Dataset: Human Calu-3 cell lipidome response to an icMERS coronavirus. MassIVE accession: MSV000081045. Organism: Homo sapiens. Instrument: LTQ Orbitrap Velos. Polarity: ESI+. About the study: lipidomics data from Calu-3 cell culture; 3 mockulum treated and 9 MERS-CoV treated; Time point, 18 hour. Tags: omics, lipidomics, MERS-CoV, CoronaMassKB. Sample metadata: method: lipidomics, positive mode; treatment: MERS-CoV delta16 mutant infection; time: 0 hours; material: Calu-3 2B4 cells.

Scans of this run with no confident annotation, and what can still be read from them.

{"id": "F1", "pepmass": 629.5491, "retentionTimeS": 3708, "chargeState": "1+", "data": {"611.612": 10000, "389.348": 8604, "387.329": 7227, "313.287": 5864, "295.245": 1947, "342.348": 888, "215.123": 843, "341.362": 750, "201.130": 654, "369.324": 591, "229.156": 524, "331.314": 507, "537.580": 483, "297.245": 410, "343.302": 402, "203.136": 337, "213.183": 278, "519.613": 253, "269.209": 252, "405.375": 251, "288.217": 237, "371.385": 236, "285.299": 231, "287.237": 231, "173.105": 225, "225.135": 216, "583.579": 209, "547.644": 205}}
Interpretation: Ion formula C41H73O4+; adduct and structure open. A better scan would help confirm this. Some main peaks are unassigned, so the spectrum may be mixed.

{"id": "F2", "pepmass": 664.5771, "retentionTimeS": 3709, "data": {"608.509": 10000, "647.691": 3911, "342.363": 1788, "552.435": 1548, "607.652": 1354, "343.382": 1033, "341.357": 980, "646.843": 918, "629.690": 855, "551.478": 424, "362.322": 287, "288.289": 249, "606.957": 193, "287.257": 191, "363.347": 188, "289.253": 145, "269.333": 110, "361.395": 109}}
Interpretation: Tentative composition C41H76NO5+. The selected precursor is its M+2 isotope peak.

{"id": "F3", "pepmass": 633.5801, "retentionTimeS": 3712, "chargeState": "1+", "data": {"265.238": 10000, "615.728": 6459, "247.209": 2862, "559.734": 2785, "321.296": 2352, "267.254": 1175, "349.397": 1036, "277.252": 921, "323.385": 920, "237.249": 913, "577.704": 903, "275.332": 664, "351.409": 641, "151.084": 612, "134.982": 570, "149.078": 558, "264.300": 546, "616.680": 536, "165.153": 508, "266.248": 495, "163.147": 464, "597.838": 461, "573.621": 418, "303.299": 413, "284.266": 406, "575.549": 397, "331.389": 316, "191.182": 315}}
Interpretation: Tentative composition C41H77O4+. A better scan would help confirm this.

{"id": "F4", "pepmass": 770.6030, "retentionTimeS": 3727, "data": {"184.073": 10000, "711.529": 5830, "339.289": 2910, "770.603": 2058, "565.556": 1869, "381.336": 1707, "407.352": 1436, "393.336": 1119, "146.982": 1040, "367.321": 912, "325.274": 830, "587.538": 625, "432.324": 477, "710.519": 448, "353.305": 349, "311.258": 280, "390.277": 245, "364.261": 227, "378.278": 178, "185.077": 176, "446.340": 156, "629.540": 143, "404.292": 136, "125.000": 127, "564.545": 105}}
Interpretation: Tentative composition C42H86NNaO7P+. Confidence 0.81.
Peak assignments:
- 146.982: C2H5NaO4P+
- 325.274: C20H37O3+
- 339.289: C21H39O3+
- 367.321: C23H43O3+
- 381.336: C24H45O3+
- 393.336: C25H45O3+
- 407.352: C26H47O3+
- 432.324: C23H47NO4P+
- 565.556: C37H73O3+
- 711.529: C39H77NaO7P+ loss of C3H9N
- 770.603: precursor

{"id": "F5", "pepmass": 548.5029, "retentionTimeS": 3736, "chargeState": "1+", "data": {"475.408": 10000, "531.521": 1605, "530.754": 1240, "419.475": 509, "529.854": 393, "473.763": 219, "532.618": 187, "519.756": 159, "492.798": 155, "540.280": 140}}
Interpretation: Tentative composition C35H66NO3+. A better scan would help confirm this. Some main peaks are unassigned, so the spectrum may be mixed.

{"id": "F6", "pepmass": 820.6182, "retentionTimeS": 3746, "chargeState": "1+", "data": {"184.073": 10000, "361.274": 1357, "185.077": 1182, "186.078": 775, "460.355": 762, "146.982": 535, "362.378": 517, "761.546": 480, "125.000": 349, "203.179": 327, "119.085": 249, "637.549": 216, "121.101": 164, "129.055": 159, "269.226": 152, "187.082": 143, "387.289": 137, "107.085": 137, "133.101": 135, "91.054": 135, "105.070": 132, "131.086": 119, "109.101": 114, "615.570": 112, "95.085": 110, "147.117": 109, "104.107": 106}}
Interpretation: Probably PC O-40:6, C48H86NO7P, as [M+H]+. Confidence 0.79.
Peak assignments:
- 184.073: C5H15NO4P+
- 361.274: C23H37O3+
- 362.378: C25H48N+
- 460.355: C25H51NO4P+
- 761.546: C45H78O7P+ loss of C3H9N

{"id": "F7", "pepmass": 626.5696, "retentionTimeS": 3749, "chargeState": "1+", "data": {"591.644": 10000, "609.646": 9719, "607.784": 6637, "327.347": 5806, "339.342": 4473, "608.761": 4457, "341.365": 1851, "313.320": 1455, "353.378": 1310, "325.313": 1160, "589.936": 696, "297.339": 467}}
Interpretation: Tentative composition C38H76NO5+. A better scan would help confirm this.

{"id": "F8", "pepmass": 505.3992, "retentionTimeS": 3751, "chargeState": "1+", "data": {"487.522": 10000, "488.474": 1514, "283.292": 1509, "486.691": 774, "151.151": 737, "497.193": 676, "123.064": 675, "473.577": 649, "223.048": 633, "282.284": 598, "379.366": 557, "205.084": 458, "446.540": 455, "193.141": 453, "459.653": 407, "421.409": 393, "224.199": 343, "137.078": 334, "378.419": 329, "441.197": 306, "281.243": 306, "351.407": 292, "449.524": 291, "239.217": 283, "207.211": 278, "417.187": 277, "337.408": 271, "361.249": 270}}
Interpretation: Tentative composition C30H53N2O4+. A better scan would help confirm this.

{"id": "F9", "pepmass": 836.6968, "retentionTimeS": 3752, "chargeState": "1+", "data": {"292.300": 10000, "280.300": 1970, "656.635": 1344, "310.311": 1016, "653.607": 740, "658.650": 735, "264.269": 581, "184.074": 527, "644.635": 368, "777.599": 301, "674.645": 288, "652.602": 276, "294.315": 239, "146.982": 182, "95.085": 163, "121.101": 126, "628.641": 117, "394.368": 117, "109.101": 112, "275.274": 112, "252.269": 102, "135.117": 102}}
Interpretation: A weak lead: HexCer 44:3;O2, C50H93NO8, [M+H]+. Confidence 0.65.
Peak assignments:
- 264.269: C18H34N+
- 280.300: C19H38N+
- 292.300: C20H38N+
- 310.311: C20H40NO+
- 653.607: C41H81O5+ loss of C9H13NO3
- 656.635: C44H82NO2+ loss of C6H12O6
- 658.650: C44H84NO2+ loss of C6H10O6

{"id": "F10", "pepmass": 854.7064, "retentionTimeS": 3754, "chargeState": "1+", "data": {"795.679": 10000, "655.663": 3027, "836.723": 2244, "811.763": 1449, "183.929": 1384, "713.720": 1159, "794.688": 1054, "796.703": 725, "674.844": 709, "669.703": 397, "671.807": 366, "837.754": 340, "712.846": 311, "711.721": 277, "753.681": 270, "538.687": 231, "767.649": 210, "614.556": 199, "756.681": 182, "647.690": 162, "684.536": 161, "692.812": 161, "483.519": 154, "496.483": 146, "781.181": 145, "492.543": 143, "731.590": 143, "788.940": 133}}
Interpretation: Tentative composition C50H96NO9+. This ion alone may not settle the call.

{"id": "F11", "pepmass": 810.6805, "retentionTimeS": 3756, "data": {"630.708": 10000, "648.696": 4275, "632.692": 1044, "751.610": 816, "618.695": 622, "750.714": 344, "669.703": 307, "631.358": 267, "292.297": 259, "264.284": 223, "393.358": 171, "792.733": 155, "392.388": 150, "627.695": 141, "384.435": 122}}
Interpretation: Tentative composition C48H92NO8+. A better scan would help confirm this.

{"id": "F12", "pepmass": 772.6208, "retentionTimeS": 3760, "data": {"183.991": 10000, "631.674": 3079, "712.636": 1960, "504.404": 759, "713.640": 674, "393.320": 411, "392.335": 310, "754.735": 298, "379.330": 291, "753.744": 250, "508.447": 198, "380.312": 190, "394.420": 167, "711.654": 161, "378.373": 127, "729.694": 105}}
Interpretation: A weak lead: PC 36:0, C44H88NO8P, [M+H-H2O]+. Confidence 0.55.
Peak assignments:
- 183.991: C7H5O4P+•

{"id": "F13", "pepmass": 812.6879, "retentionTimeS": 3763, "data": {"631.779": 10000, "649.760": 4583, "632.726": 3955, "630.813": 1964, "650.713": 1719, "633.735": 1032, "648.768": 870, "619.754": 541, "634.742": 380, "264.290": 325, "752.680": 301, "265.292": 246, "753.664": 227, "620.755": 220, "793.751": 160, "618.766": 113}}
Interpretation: Tentative composition C48H92NO8+. The selected precursor is its M+2 isotope peak.

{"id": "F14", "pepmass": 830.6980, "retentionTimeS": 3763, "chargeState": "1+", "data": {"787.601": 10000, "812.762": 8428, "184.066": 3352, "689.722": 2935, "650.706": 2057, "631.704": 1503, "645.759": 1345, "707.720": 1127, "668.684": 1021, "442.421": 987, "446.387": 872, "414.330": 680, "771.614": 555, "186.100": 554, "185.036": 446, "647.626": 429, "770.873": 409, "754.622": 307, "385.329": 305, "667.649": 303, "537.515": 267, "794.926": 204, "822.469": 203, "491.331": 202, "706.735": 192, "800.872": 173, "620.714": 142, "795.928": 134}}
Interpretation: Tentative composition C48H97NO7P+. A better scan would help confirm this. Some main peaks are unassigned, so the spectrum may be mixed.

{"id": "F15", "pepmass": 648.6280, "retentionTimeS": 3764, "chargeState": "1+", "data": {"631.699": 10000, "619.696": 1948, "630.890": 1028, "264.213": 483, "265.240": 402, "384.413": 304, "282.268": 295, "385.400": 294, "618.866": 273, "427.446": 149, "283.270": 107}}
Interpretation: Ion formula C42H82NO3+; adduct and structure open. A better scan would help confirm this. Some main peaks are unassigned, so the spectrum may be mixed.

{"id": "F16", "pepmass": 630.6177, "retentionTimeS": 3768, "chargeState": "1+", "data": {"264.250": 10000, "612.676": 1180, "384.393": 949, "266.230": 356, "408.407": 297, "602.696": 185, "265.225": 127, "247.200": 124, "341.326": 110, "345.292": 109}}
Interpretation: Ion formula C42H80NO2+; adduct and structure open. A better scan would help confirm this. Some main peaks are unassigned, so the spectrum may be mixed.

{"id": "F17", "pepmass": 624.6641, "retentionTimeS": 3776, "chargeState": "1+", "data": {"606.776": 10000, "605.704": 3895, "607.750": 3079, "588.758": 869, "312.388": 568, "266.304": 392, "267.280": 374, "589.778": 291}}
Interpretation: Reads as inorganic or metal-containing ion. Confidence 0.65.

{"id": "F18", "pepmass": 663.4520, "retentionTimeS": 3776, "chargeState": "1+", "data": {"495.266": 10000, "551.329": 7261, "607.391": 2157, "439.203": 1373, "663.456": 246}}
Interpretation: [M+H]+ of C42H63O4P; probably Tris(2,4-di-tert-butylphenyl)phosphate, CC(C)(C)c1ccc(OP(=O)(Oc2ccc(C(C)(C)C)cc2C(C)(C)C)Oc2ccc(C(C)(C)C)cc2C(C)(C)C)c(C(C)(C)C)c1 or a near isomer. Confidence 0.75.
Peak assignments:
- 439.203: C26H32O4P+
- 495.266: C30H40O4P+ loss of C12H24
- 551.329: C34H48O4P+ loss of C8H16
- 607.391: C38H56O4P+ loss of C4H8
- 663.456: precursor
Candidates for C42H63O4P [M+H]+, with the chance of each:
- Tris(2,4-di-tert-butylphenyl)phosphate, CC(C)(C)c1ccc(OP(=O)(Oc2ccc(C(C)(C)C)cc2C(C)(C)C)Oc2ccc(C(C)(C)C)cc2C(C)(C)C)c(C(C)(C)C)c1, p=0.40
- tris(3,5-ditert-butylphenyl) phosphate, CC(C)(C)c1cc(OP(=O)(Oc2cc(C(C)(C)C)cc(C(C)(C)C)c2)Oc2cc(C(C)(C)C)cc(C(C)(C)C)c2)cc(C(C)(C)C)c1, p=0.04
- something else, p=0.56

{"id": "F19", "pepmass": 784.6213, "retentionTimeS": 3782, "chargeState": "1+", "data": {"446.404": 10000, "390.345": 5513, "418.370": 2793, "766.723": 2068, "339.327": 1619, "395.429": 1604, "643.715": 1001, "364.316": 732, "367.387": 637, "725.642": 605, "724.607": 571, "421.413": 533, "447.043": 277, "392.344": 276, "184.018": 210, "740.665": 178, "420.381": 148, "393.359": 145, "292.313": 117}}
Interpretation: Ion formula C45H87NO7P+; adduct and structure open. A better scan would help confirm this. Confidence 0.98.
Peak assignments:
- 339.327: C22H43O2+
